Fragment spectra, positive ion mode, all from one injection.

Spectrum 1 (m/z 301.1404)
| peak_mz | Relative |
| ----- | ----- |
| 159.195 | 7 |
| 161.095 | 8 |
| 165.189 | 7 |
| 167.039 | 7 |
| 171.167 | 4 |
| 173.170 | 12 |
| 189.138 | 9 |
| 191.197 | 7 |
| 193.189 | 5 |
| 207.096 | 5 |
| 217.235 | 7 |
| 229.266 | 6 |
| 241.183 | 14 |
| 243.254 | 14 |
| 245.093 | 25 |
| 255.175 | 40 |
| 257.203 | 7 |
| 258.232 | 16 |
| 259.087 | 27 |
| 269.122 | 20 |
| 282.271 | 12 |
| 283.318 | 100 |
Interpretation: Ion formula C16H22NaO4+; adduct and structure open. This ion alone may not settle the call. tR 7.2 min.

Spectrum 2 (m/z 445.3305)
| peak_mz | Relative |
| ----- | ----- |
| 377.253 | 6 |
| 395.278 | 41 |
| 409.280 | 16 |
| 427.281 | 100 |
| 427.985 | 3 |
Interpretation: Ion formula C28H45O4+; adduct and structure open. This scan alone may not settle the call. Some main peaks are unassigned, so the spectrum may be mixed. tR 7.0 min.

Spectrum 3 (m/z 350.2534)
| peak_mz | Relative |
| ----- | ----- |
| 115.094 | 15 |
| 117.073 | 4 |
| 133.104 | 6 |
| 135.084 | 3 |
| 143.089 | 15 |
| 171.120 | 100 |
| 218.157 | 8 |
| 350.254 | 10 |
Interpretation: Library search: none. Formula candidates: C18H40NOS2+, score 0.16. tR 6.9 min.

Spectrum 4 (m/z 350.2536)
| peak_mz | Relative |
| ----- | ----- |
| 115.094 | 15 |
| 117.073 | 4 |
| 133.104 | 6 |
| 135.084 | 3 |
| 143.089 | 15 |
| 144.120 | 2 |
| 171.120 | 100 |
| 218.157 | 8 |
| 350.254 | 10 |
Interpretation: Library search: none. Formula candidates: C18H40NOS2+, score 0.20. tR 7.3 min.

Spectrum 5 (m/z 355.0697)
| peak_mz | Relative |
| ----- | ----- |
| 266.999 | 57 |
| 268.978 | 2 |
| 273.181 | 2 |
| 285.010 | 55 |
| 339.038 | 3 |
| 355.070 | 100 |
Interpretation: Likely siloxane background ion. (p = 0.95). tR 7.4 min.

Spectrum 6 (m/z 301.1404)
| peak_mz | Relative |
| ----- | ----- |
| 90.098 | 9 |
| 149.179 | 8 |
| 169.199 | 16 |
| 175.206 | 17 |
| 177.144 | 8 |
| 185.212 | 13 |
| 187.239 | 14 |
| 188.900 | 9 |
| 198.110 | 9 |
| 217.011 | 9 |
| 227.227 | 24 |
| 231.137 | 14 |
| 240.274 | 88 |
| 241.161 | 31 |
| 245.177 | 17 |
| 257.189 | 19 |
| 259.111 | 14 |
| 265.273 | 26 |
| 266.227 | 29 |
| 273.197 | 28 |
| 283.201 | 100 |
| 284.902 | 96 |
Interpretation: Ion formula probably C16H22NaO4+. tR 7.5 min.

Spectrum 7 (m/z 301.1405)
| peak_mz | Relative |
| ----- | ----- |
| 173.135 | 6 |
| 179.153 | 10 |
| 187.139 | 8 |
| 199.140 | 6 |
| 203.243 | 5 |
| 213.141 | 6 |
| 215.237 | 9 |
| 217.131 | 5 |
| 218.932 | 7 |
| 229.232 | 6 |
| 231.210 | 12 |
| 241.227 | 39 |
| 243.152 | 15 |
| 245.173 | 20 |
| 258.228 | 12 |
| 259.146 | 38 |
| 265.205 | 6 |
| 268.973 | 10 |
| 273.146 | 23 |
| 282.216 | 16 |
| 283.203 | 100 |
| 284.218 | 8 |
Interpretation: Ion formula C16H22NaO4+; adduct and structure open. This ion alone may not settle the call. tR 7.0 min.

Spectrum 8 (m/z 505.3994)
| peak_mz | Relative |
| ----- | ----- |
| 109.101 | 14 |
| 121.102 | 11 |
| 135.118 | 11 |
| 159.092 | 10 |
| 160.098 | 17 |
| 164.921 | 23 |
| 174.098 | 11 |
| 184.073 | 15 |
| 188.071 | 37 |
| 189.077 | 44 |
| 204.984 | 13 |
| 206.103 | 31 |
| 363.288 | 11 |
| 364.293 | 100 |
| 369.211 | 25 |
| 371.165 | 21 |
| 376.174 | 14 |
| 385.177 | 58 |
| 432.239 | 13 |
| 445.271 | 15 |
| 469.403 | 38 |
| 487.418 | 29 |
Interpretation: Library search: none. Formula: undetermined. Low-mass fragments fit 159.092 C10H11N2+, 109.101 C8H13+. tR 7.3 min.

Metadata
Mass spectrometer: LTQ Velos ETD
Method: lipidomics LC-MS/MS positive mode
Run type: pooled QC
Study: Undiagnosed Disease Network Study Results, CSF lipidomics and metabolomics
